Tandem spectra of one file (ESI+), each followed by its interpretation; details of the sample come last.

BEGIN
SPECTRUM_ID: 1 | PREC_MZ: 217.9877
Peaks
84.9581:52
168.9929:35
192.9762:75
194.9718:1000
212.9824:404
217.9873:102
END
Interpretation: Likely inorganic or metal-containing ion. Estimated probability 0.80. Observed at 0.6 min.

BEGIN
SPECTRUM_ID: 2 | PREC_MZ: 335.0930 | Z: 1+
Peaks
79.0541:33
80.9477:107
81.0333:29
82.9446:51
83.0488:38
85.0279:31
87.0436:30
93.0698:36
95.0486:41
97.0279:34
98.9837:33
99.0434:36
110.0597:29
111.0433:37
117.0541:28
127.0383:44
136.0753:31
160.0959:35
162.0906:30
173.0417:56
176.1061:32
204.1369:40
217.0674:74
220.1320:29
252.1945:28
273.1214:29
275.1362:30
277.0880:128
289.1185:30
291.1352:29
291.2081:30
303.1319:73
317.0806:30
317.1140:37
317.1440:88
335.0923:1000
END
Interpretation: Mass differences fit C6H10O5 to 173.0417. Small ions: 127.0383 C6H7O3+, 117.0541 C5H9O3+, 111.0433 C6H7O2+, 110.0597 C6H8NO+, 99.0434 C5H7O2+, 97.0279 C5H5O2+, 95.0486 C6H7O+, 87.0436 C4H7O2+, 85.0279 C4H5O2+, 83.0488 C5H7O+, 81.0333 C5H5O+, 79.0541 C6H7+. Formula: undetermined. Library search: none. Observed at 0.7 min.

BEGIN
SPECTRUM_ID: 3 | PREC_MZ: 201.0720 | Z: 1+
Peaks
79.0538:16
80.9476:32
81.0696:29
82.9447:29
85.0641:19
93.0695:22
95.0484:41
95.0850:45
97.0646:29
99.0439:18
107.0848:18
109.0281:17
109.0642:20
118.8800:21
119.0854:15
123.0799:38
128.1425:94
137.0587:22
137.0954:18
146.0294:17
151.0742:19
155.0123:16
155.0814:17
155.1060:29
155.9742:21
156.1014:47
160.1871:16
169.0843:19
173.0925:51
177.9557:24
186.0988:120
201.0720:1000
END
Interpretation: Tentative composition C7H14NaO5+. The call may need more than this one scan. Observed at 0.8 min.

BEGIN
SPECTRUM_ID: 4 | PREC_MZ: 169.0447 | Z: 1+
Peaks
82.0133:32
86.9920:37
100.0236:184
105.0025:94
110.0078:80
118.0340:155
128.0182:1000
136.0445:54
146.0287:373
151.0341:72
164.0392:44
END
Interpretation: Probably not a sample metabolite as such: magnesium adduct ion, MgC5H9N2O3+. Estimated probability 0.93. Observed at 0.5 min.

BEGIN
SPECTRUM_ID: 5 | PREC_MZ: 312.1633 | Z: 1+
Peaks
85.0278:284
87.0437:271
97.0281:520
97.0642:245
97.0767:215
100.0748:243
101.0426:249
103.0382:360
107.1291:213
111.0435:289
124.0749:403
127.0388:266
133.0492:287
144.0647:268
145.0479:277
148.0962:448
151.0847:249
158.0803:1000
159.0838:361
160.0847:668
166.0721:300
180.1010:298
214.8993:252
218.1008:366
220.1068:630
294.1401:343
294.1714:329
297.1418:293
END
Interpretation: Small ions: 158.0803 C7H12NO3+, 148.0962 C6H14NO3+, 144.0647 C6H10NO3+, 124.0749 C7H10NO+, 111.0435 C6H7O2+, 103.0382 C4H7O3+, 100.0748 C5H10NO+, 97.0642 C6H9O+, 97.0281 C5H5O2+, 87.0437 C4H7O2+, 85.0278 C4H5O2+. Formula: undetermined. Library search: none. Observed at 0.8 min.

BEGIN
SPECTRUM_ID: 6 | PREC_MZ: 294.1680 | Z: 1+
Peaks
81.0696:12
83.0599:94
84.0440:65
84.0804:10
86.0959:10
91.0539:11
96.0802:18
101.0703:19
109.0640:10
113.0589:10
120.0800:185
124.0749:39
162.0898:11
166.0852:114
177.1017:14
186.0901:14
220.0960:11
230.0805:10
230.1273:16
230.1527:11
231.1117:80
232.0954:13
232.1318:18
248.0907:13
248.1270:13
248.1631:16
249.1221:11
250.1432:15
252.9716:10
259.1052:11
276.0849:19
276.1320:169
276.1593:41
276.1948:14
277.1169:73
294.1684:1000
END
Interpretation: Tentative composition C16H24NO4+. Observed at 1.8 min.

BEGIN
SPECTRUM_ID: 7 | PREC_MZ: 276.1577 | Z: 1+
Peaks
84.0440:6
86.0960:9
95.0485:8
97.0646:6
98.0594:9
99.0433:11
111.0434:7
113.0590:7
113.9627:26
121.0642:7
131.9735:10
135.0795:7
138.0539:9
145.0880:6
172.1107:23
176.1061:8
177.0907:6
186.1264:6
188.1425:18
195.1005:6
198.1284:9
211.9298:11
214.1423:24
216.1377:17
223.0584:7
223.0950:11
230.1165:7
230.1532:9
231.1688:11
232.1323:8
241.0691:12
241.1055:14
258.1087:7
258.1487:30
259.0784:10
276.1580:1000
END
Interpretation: Tentative composition C16H22NO3+. Estimated probability 0.72. Observed at 1.9 min.
Assigned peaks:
- m/z 276.1580 C16H22NO3+ precursor
- m/z 232.1323 C14H18NO2+ loss of C2H4O
- m/z 230.1532 C15H20NO+ loss of CH2O2
- m/z 230.1165 C14H16NO2+ loss of C2H6O
- m/z 216.1377 C14H18NO+ loss of C2H4O2
- m/z 195.1005 C11H15O3+ loss of C5H7N
- m/z 188.1425 C13H18N+ loss of C3H4O3
- m/z 186.1264 C13H16N+ loss of C3H6O3
- m/z 177.0907 C11H13O2+ loss of C5H9NO
- m/z 176.1061 C11H14NO+ loss of C5H8O2
- m/z 172.1107 C12H14N+ loss of C4H8O3
- m/z 145.0880 C10H11N+•
- m/z 138.0539 C7H8NO2+ loss of C9H14O
- m/z 135.0795 C9H11O+ loss of C7H11NO2
- m/z 121.0642 C8H9O+ loss of C8H13NO2
- m/z 113.0590 C6H9O2+ loss of C10H13NO
- m/z 111.0434 C6H7O2+ loss of C10H15NO
- m/z 99.0433 C5H7O2+ loss of C11H15NO
- m/z 98.0594 C5H8NO+ loss of C11H14O2
- m/z 97.0646 C6H9O+ loss of C10H13NO2
- m/z 95.0485 C6H7O+ loss of C10H15NO2
- m/z 86.0960 C5H12N+ loss of C11H10O3
- m/z 84.0440 C4H6NO+ loss of C12H16O2

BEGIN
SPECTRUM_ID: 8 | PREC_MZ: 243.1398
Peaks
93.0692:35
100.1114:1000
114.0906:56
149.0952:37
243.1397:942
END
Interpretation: Formula: undetermined. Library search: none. Observed at 1.3 min.

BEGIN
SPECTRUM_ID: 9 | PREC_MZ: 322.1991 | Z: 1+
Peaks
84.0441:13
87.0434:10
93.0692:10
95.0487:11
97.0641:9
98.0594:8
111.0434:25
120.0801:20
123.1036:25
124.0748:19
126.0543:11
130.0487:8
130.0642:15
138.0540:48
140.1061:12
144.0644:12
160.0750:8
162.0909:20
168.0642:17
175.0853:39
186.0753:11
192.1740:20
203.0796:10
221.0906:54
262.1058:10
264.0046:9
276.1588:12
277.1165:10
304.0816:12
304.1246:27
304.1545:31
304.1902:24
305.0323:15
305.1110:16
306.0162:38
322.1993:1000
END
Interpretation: Tentative composition C18H28NO4+. The call may need more than this one scan. Estimated probability 0.72. Observed at 1.6 min.
Assigned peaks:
- m/z 322.1993 C18H28NO4+ precursor
- m/z 192.1740 C13H22N+ loss of C5H6O4
- m/z 186.0753 C8H12NO4+ loss of C10H16
- m/z 168.0642 C8H10NO3+ loss of C10H18O
- m/z 162.0909 C10H12NO+ loss of C8H16O3
- m/z 160.0750 C10H10NO+ loss of C8H18O3
- m/z 144.0644 C6H10NO3+ loss of C12H18O
- m/z 140.1061 C8H14NO+ loss of C10H14O3
- m/z 138.0540 C7H8NO2+ loss of C11H20O2
- m/z 130.0642 C9H8N+ loss of C9H20O4
- m/z 130.0487 C5H8NO3+ loss of C13H20O
- m/z 126.0543 C6H8NO2+ loss of C12H20O2
- m/z 124.0748 C7H10NO+ loss of C11H18O3
- m/z 120.0801 C8H10N+
- m/z 111.0434 C6H7O2+
- m/z 98.0594 C5H8NO+
- m/z 97.0641 C6H9O+
- m/z 95.0487 C6H7O+
- m/z 93.0692 C7H9+
- m/z 87.0434 C4H7O2+
- m/z 84.0441 C4H6NO+

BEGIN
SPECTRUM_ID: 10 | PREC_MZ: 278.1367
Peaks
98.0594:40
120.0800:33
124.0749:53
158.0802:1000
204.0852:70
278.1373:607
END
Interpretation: Tentative composition C15H20NO4+. Estimated probability 0.85. Observed at 2.1 min.
Assigned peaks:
- m/z 278.1373 C15H20NO4+ precursor
- m/z 158.0802 C7H12NO3+ loss of C8H8O
- m/z 124.0749 C7H10NO+ loss of C8H10O3

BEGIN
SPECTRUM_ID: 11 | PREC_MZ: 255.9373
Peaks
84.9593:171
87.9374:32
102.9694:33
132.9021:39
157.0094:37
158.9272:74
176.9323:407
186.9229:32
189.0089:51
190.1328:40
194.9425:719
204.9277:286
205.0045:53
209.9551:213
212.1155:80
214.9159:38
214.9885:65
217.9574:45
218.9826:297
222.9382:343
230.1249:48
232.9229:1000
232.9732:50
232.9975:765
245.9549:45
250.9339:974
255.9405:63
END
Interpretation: Likely inorganic or metal-containing ion. Estimated probability 0.80. Observed at 0.6 min.

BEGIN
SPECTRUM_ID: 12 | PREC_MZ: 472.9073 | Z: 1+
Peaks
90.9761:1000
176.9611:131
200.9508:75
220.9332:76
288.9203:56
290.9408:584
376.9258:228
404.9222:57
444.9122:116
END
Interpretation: Likely inorganic or metal-containing ion. Estimated probability 0.80. Observed at 0.6 min.

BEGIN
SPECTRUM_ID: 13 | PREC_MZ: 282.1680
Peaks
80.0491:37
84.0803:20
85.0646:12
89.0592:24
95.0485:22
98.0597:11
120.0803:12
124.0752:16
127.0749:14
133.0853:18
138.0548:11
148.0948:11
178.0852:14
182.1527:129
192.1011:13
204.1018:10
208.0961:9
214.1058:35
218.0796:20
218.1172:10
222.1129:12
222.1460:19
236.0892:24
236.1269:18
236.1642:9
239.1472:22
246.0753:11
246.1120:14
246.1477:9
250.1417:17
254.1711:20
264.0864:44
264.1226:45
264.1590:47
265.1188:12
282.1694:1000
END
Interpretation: Likely formula C15H23NO4 ([M+H]+, ion C15H24NO4+). Estimated probability 0.82. Observed at 2.1 min.
Assigned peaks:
- m/z 282.1694 C15H24NO4+ precursor
- m/z 250.1417 C14H20NO3+ loss of CH4O
- m/z 246.1477 C15H20NO2+ loss of 2 H2O
- m/z 236.1269 C13H18NO3+ loss of C2H6O
- m/z 214.1058 C10H16NO4+ loss of C5H8
- m/z 208.0961 C11H14NO3+ loss of C4H10O
- m/z 192.1011 C11H14NO2+ loss of C4H10O2
- m/z 182.1527 C11H20NO+ loss of C4H4O3
- m/z 178.0852 C10H12NO2+ loss of C5H12O2
- m/z 138.0548 C7H8NO2+ loss of C8H16O2
- m/z 127.0749 C7H11O2+ loss of C8H13NO2
- m/z 124.0752 C7H10NO+ loss of C8H14O3
- m/z 120.0803 C8H10N+ loss of C7H14O4
- m/z 98.0597 C5H8NO+ loss of C10H16O3
- m/z 95.0485 C6H7O+ loss of C9H17NO3
- m/z 85.0646 C5H9O+ loss of C10H15NO3
- m/z 84.0803 C5H10N+ loss of C10H14O4
- m/z 80.0491 C5H6N+

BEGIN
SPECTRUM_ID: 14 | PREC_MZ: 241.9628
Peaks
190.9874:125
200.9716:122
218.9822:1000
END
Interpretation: Likely inorganic or metal-containing ion. Estimated probability 0.80. Observed at 0.6 min.

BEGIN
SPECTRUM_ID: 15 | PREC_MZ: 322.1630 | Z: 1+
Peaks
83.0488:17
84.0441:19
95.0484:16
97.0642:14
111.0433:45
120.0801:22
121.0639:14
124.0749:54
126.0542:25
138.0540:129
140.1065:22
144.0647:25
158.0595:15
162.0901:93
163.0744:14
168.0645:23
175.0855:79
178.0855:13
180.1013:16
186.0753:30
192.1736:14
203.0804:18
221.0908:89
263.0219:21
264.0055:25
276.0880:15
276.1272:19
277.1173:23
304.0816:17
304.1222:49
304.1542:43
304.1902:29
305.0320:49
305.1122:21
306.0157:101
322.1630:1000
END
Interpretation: Tentative composition C17H24NO5+. The call may need more than this one scan. Estimated probability 0.57. Observed at 1.8 min.
Assigned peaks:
- m/z 322.1630 C17H24NO5+ precursor
- m/z 192.1736 C13H22N+ loss of C4H2O5
- m/z 186.0753 C8H12NO4+ loss of C9H12O
- m/z 180.1013 C10H14NO2+ loss of C7H10O3
- m/z 178.0855 C10H12NO2+ loss of C7H12O3
- m/z 168.0645 C8H10NO3+ loss of C9H14O2
- m/z 163.0744 C10H11O2+ loss of C7H13NO3
- m/z 162.0901 C10H12NO+ loss of C7H12O4
- m/z 158.0595 C10H8NO+ loss of C7H16O4
- m/z 144.0647 C6H10NO3+ loss of C11H14O2
- m/z 140.1065 C8H14NO+ loss of C9H10O4
- m/z 138.0540 C7H8NO2+ loss of C10H16O3
- m/z 126.0542 C6H8NO2+ loss of C11H16O3
- m/z 124.0749 C7H10NO+ loss of C10H14O4
- m/z 121.0639 C8H9O+
- m/z 120.0801 C8H10N+
- m/z 111.0433 C6H7O2+
- m/z 97.0642 C6H9O+
- m/z 95.0484 C6H7O+
- m/z 84.0441 C4H6NO+
- m/z 83.0488 C5H7O+

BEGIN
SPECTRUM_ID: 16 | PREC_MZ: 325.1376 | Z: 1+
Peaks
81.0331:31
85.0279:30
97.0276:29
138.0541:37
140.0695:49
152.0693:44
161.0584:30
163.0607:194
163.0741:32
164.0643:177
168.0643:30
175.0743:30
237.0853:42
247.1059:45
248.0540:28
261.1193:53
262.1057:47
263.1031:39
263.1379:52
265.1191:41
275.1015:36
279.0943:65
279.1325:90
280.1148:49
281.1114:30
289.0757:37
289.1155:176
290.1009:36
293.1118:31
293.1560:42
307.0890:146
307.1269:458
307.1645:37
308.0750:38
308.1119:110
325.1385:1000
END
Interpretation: Likely formula C15H20N2O6 ([M+H]+, ion C15H21N2O6+). Estimated probability 0.76. Observed at 1.7 min.
Assigned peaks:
- m/z 325.1385 C15H21N2O6+ precursor
- m/z 307.1269 C15H19N2O5+ loss of H2O
- m/z 293.1118 C14H17N2O5+ loss of CH4O
- m/z 290.1009 C15H16NO5+ loss of H2O + NH3
- m/z 289.1155 C15H17N2O4+ loss of 2 H2O
- m/z 281.1114 C13H17N2O5+ loss of C2H4O
- m/z 279.1325 C14H19N2O4+ loss of CH2O2
- m/z 275.1015 C14H15N2O4+ loss of CH6O2
- m/z 263.1379 C14H19N2O3+ loss of CH2O3
- m/z 262.1057 C14H16NO4+ loss of CH5NO2
- m/z 248.0540 C12H10NO5+ loss of C3H11NO
- m/z 247.1059 C13H15N2O3+ loss of C2H6O3
- m/z 237.0853 C11H13N2O4+ loss of C4H8O2
- m/z 175.0743 C11H11O2+ loss of C4H10N2O4
- m/z 168.0643 C8H10NO3+ loss of C7H11NO3
- m/z 163.0741 C10H11O2+ loss of C5H10N2O4
- m/z 163.0607 C9H9NO2+•
- m/z 161.0584 C10H9O2+ loss of C5H12N2O4
- m/z 152.0693 C8H10NO2+ loss of C7H11NO4
- m/z 140.0695 C7H10NO2+ loss of C8H11NO4
- m/z 138.0541 C7H8NO2+ loss of C8H13NO4
- m/z 97.0276 C5H5O2+
- m/z 85.0279 C4H5O2+
- m/z 81.0331 C5H5O+

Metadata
Source given for the study: environmental samples
Acquired on: Q Exactive
Preparation in this study: Seawater DOM extracted by PPL solid-phase extraction; aerosol samples collected on filters; LC-MS/MS on Q Exactive; 10 uL injection for DOM.
This injection: setting: BEAST 2018 mesocosm experiment; bloom: 3; extract: PPL solid-phase extraction; material: seawater dissolved organic matter
Data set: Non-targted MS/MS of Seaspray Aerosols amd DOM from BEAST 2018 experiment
